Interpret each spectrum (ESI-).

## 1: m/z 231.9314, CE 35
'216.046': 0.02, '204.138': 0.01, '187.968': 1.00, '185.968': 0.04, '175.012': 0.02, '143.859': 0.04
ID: Reads as inorganic or metal-containing ion. Elutes at 549 s.

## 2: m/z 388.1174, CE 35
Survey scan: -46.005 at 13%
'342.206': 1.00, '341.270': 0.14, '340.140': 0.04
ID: Tentative composition C13H23O13-. What was isolated is the M+1 isotope of that ion. Elutes at 1231 s.

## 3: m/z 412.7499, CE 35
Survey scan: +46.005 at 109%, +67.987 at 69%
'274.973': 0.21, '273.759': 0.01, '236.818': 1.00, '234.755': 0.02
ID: Reads as inorganic or metal-containing ion. Elutes at 658 s.

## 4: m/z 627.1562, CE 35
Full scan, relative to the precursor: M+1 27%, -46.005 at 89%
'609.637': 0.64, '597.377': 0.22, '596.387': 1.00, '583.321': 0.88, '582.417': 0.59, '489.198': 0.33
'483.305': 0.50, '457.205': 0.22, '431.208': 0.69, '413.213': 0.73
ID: Tentative composition C27H31O17-. Some main peaks are unassigned, so the spectrum may be mixed. Elutes at 2395 s.

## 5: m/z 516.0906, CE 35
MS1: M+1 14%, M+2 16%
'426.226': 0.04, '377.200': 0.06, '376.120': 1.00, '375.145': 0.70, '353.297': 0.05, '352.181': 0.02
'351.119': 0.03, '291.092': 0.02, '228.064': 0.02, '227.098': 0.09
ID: Formula candidates: C23H22N3O7S2-, score 0.43. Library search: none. Elutes at 1764 s.

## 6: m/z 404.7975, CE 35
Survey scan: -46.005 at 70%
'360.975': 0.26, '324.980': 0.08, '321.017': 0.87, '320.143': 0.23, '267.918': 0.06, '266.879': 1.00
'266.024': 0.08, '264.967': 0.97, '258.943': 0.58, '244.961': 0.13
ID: Reads as inorganic or metal-containing ion. Elutes at 638 s.

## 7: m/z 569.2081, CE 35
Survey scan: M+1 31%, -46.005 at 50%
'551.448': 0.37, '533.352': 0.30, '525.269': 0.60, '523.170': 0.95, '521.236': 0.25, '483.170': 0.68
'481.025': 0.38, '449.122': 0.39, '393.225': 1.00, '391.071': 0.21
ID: Tentative composition C23H37O16-. Another ion of the same compound would help confirm this. Some main peaks are unassigned, so the spectrum may be mixed. Elutes at 1951 s.

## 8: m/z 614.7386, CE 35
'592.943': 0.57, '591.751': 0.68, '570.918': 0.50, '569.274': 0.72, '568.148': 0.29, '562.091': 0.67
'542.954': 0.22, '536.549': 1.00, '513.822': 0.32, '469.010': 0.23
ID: Reads as inorganic or metal-containing ion. The spectrum may be mixed. Elutes at 530 s.

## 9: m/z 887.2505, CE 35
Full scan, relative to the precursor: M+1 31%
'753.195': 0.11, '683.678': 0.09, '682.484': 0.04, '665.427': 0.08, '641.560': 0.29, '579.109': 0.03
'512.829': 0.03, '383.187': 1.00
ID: Tentative composition C31H51O29-. Elutes at 853 s.
Fragment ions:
  753.195 C26H41O25- loss of C5H10O4
  383.187 C23H27O5-

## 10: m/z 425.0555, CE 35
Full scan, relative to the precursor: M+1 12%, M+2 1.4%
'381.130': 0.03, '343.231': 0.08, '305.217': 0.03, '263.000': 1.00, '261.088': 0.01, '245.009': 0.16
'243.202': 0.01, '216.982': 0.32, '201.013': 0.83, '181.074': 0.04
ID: Formula candidates: C19H13N4O6S-, score 0.36. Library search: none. Elutes at 1681 s.

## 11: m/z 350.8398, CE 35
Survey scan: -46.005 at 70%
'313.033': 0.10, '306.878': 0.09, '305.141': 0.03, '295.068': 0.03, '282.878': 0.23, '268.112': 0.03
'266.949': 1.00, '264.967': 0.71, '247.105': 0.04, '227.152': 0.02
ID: Reads as inorganic or metal-containing ion. Elutes at 644 s.

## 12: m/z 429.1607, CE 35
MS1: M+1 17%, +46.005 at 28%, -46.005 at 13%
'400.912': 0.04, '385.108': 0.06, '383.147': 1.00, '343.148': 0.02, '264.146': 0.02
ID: No confident formula. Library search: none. Elutes at 1732 s.

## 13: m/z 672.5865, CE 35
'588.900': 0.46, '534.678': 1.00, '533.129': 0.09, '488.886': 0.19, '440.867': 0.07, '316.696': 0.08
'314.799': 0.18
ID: Reads as inorganic or metal-containing ion. The spectrum may be mixed. Elutes at 660 s.

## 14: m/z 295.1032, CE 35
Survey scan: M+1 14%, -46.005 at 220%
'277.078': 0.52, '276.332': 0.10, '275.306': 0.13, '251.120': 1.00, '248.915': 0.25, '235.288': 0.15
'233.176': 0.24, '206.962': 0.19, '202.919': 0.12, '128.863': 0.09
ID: Tentative composition C11H19O9-. Another ion of the same compound would help confirm this. Some main peaks are unassigned, so the spectrum may be mixed. Elutes at 1748 s.

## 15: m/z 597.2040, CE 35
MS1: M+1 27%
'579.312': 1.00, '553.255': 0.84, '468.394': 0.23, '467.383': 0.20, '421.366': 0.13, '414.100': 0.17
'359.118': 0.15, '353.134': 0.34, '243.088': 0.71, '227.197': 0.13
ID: Tentative composition C24H37O17-. Some main peaks are unassigned, so the spectrum may be mixed. Elutes at 1692 s.

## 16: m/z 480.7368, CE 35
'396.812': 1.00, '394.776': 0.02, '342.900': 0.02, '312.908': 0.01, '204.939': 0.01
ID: Reads as inorganic or metal-containing ion. The spectrum may be mixed. Elutes at 655 s.

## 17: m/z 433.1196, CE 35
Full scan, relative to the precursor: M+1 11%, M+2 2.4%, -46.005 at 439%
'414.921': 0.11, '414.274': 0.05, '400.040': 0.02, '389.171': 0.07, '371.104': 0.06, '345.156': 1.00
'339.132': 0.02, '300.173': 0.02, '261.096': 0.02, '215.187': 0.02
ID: Formula candidates: C18H27O8P2-, score 0.41. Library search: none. Elutes at 826 s.

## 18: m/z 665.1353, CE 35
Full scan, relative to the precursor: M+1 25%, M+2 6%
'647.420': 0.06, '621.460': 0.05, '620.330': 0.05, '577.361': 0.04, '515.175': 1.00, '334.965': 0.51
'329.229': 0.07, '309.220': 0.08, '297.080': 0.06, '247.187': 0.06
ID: Tentative composition C29H29O18-. Another ion of the same compound would help confirm this. Some main peaks are unassigned, so the spectrum may be mixed. Elutes at 2371 s.

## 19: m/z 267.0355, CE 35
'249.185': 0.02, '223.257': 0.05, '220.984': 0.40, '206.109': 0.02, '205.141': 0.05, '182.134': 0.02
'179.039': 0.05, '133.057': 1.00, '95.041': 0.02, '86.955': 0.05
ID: Formula candidates: C12H12ClN2OS-, score 0.46. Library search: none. Elutes at 972 s.

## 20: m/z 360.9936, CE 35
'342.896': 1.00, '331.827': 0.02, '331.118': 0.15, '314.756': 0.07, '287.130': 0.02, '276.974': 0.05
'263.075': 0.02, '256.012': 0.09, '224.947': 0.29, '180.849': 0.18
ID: Reads as inorganic or metal-containing ion. Elutes at 689 s.

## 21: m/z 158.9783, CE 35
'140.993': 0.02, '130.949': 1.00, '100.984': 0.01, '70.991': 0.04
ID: Reads as inorganic or metal-containing ion. Elutes at 556 s.

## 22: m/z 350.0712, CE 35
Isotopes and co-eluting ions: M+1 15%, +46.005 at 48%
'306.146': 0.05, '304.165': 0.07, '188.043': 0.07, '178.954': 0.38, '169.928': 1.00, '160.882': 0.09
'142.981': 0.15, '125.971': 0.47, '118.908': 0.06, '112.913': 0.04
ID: Reads as inorganic or metal-containing ion. Elutes at 1602 s.

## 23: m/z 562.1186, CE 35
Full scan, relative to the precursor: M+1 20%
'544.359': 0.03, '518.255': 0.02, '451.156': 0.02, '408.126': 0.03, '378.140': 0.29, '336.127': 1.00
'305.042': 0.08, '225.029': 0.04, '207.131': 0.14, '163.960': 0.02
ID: Formula candidates: C17H30N3O14P2-, score 0.53. If right, neutral C17H31N3O14P2, [M-H]-. Under C17H30N3O14P2-: main product ions: 378.140 C15H24NO10-, 336.127 C8H22N3O11-, 305.042 C13H9N2O7-. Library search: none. Elutes at 1542 s.

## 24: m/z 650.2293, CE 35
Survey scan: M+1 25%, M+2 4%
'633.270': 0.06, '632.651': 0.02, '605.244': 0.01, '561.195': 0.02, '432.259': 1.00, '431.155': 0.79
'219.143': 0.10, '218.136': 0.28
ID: Formula candidates: C31H42NO10P2-, score 0.35. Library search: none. Elutes at 1805 s.

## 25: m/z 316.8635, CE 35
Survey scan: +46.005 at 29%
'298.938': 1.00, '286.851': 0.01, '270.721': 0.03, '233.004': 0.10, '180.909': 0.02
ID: Reads as inorganic or metal-containing ion. Elutes at 687 s.

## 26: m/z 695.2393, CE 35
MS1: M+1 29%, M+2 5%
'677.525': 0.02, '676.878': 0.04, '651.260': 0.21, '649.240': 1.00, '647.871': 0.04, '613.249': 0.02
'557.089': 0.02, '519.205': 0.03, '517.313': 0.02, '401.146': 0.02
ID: Formula candidates: C23H44N4O18P-, score 0.51. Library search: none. Elutes at 2066 s.

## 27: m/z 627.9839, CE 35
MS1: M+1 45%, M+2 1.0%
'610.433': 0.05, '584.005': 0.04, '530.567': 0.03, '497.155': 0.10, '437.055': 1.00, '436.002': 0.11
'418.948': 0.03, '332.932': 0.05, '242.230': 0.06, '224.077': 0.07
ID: No confident formula. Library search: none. Elutes at 1215 s.

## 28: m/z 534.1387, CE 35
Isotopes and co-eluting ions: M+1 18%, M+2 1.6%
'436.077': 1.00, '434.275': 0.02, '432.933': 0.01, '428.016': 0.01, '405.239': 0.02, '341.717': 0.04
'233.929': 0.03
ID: Formula candidates: C21H29NO13P-, score 0.45. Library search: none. Elutes at 911 s.

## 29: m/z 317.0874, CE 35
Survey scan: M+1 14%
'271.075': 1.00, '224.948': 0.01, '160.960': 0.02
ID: [M+HCOO]- of C12H16O7; probably Arbutin, OCC1OC(Oc2ccc(O)cc2)C(O)C(O)C1O or a near isomer. Some main peaks are unassigned, so the spectrum may be mixed. Elutes at 1515 s.

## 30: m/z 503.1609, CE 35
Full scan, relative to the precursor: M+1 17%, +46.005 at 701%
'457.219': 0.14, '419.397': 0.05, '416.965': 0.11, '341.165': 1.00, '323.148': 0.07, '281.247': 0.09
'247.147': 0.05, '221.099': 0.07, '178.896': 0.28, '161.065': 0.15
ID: Formula candidates: C26H26F3N2O3S-, score 0.34. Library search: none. Elutes at 1176 s.

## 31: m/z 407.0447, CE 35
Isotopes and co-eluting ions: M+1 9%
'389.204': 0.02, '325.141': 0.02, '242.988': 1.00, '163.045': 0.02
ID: Reads as inorganic or metal-containing ion. Elutes at 1944 s.

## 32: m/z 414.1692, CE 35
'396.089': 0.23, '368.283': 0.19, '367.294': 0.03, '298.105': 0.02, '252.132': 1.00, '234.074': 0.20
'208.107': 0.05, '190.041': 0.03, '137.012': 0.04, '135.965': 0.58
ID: Tentative composition C16H29O12-. What was isolated is the M+1 isotope of that ion. The spectrum may be mixed. Elutes at 2044 s.

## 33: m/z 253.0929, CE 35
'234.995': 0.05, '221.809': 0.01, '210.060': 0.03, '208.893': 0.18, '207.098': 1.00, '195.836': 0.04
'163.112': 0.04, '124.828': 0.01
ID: Tentative composition C9H17O8-. Some main peaks are unassigned, so the spectrum may be mixed. Elutes at 357 s.

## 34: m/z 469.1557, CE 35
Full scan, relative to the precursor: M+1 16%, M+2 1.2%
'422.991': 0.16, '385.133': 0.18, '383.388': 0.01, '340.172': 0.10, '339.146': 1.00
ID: Formula candidates: C22H31O7P2-, score 0.17. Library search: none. Elutes at 1235 s.

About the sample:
Listed for the study as a whole: Petroselinum crispum, blank sample
Mass spectrometer: LTQ-FT (Thermo Fisher Scientific)
Sample metadata: cultivar: Paramount; tissue: root; organism: Petroselinum crispum; treatment: cultivation shelf grown, 34S labeled
Data set: LC-MS analysis of parsley
